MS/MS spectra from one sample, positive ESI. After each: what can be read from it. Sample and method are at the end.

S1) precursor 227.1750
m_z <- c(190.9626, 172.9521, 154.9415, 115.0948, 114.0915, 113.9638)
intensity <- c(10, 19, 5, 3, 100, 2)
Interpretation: Tentative composition C12H23N2O2+. Confidence 0.86. Retention time: 0.4 min.
Peak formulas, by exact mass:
  114.0915 C6H12NO+

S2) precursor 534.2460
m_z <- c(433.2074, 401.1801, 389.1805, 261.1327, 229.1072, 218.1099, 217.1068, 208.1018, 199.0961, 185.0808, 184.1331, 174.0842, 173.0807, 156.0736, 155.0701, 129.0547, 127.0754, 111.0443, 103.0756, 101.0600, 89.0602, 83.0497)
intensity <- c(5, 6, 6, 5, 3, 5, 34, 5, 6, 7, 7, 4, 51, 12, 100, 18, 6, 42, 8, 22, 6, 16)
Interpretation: By mass alone: 89.0602 C4H9O2+, 83.0497 C5H7O+. Retention time: 5.5 min.

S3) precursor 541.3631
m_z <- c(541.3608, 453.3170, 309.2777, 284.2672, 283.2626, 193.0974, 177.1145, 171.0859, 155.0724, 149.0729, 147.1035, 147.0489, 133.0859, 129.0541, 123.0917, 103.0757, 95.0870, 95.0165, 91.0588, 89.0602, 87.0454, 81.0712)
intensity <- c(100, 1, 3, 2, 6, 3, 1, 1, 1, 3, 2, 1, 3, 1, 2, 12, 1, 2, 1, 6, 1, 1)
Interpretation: By mass alone: 123.0917 C7H11N2+, 89.0602 C4H9O2+. Retention time: 8.1 min.

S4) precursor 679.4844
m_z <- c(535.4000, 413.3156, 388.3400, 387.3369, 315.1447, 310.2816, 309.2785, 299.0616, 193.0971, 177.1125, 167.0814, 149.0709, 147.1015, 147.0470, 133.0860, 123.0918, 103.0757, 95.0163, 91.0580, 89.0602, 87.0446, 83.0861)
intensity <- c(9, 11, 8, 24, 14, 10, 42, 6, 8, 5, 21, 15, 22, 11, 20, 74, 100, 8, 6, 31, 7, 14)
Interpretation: By mass alone: 123.0918 C7H11N2+, 89.0602 C4H9O2+, 87.0446 C4H7O2+, 83.0861 C6H11+. Retention time: 8.5 min.

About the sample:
Source: Homo sapiens
Acquired on: Q Exactive
Preparation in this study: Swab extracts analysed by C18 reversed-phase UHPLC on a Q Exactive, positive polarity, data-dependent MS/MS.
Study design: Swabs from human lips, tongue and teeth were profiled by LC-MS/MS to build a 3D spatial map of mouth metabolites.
Material: mouth swab
Method: C18 RP-UHPLC, Q Exactive, positive mode
Dataset: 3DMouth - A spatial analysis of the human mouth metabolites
